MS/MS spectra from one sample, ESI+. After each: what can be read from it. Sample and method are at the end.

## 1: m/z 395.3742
strong (>30%): 395.373 [C23H47N4O+ (precursor)] 72.081 [C4H10N+] 114.103 [C5H12N3+] 336.325 [C22H42NO+ loss of CH5N3]
medium (5-30%): 69.070 [C5H9+] 275.882 97.101 [C7H13+] 261.233 162.088 116.154
Ion C23H47N4O+, likely [M+H]+ of C23H46N4O; structure open. (p = 0.81). Eluted at 414 s.

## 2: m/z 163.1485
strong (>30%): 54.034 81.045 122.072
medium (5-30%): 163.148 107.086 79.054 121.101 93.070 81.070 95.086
Tentative composition C12H19+. May be an in-source fragment. Some main peaks are unassigned, so the spectrum may be mixed. Eluted at 61 s.

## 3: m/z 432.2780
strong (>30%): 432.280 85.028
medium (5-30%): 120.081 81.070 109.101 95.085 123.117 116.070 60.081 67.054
Ranked ion formulas (unconfirmed): C22H42NO5S+ (97% of fragment height). The first would be C22H41NO5S as [M+H]+. Under C22H42NO5S+: fragments: 123.117 C9H15+, 120.081 C8H10N+, 116.070 C5H10NO2+, 109.101 C8H13+, 95.085 C7H11+, 85.028 C4H5O2+, 81.070 C6H9+, 67.054 C5H7+, 60.081 C3H10N+. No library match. Eluted at 315 s.

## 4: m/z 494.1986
strong (>30%): 138.055 [C7H8NO2+] 148.060 [C5H10NO4+] 84.044 [C4H6NO+] 126.055 [C6H8NO2+]
medium (5-30%): 291.118 [C11H19N2O7+] 144.066 [C6H10NO3+] 329.134 [C14H21N2O7+] 96.044 [C5H6NO+] 102.055 [C4H8NO2+] 168.065 [C8H10NO3+]
Tentatively CC(=O)NC1C(O)OC(CO)C(O)C1OC(C)C(=O)NC(C)C(=O)NC(CCC(=O)O)C(=O)O or a related isomer (C19H31N3O12, [M+H]+). (p = 0.58). Eluted at 92 s.
Chance of each structure for C19H31N3O12 [M+H]+: CC(=O)NC1C(O)OC(CO)C(O)C1OC(C)C(=O)NC(C)C(=O)NC(CCC(=O)O)C(=O)O 58% | none of these 42%

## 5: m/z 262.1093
strong (>30%): 109.101 [C8H13+] 262.111 [C11H20NO4S+ (precursor)] 67.054 [C5H7+]
medium (5-30%): 126.022 [C2H8NO3S+] 234.123 206.047 [C7H12NO4S+ loss of C4H8] 72.081 [C4H10N+] 69.070 [C5H9+] 81.070 [C6H9+] 180.102 [C10H14NO2+ loss of CH6O2S]
Tentative composition C11H20NO4S+. (p = 0.79). Eluted at 215 s.

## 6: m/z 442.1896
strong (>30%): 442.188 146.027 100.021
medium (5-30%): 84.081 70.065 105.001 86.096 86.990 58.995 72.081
Small ions: 86.096 C5H12N+, 84.081 C5H10N+, 72.081 C4H10N+, 70.065 C4H8N+. Ranked ion formulas (unconfirmed): C21H32NO7S+ (91% of fragment height). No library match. Eluted at 201 s.

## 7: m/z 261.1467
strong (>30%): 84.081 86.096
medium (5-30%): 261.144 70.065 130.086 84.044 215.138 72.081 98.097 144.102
Small ions: 98.097 C6H12N+, 86.096 C5H12N+, 84.081 C5H10N+, 84.044 C4H6NO+, 72.081 C4H10N+, 70.065 C4H8N+. No confident formula. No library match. Eluted at 63 s.

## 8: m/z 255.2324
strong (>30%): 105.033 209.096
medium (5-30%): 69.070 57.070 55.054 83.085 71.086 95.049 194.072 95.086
Ion formula C16H31O2+; adduct and structure open. Eluted at 62 s.

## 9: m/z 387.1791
strong (>30%): 105.070 [C8H9+]
medium (5-30%): 95.085 [C7H11+] 109.101 [C8H13+] 81.070 [C6H9+] 67.054 [C5H7+]
weak (<5%): 83.086 [C6H11+] 55.054 [C4H7+] 85.028 [C4H5O2+]
Tentative composition C22H27O6+. (p = 0.61). Eluted at 354 s.
Chance of each structure for C22H26O6 [M+H]+: Cc1ccc(C2OC3COC(c4ccc(C)cc4)OC3C(C(O)CO)O2)cc1 44% | none of these 56%

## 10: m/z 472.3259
strong (>30%): 180.102 [C10H14NO2+] 472.326 [C25H46NO7+ (precursor)] 85.028 [C4H5O2+] 347.159
medium (5-30%): 303.170 60.081 [C3H10N+] 81.070 [C6H9+] 124.076 [C7H10NO+] 79.054 [C6H7+] 120.080 [C8H10N+]
Tentatively the lipid CAR 18:2;O3 (C25H45NO7, [M+H]+). (p = 0.50). Eluted at 297 s.

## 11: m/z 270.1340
strong (>30%): 270.133 [C13H20NO5+ (precursor)] 140.071 [C7H10NO2+]
medium (5-30%): 224.127 [C12H18NO3+ loss of CH2O2] 211.144 85.065 [C5H9O+] 125.047 [C6H7NO2+•] 67.054 [C5H7+] 70.065 [C4H8N+] 86.096 [C5H12N+] 84.081 [C5H10N+]
Ion C13H20NO5+, likely [M+H]+ of C13H19NO5; structure open. A better scan would help confirm this. (p = 0.76). Eluted at 183 s.

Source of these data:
Organism: Mus musculus
MS platform: Q Exactive
Strain: C57BL/6J
Method: Q Exactive
Material: feces
Dataset: Hyperglycemic Gut Antibiotic Resilience
Repository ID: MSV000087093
